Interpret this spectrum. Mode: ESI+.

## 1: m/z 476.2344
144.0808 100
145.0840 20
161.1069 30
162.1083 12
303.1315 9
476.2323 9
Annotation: Fragments with one fitting formula: 161.1069 C10H13N2+, 144.0808 C10H10N+. RT = 113 s

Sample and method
Species: Homo sapiens
Instrument: maXis
Study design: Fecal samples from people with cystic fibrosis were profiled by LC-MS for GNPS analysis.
Clinical group: cystic fibrosis
Material: feces
Title: CF Fecal study
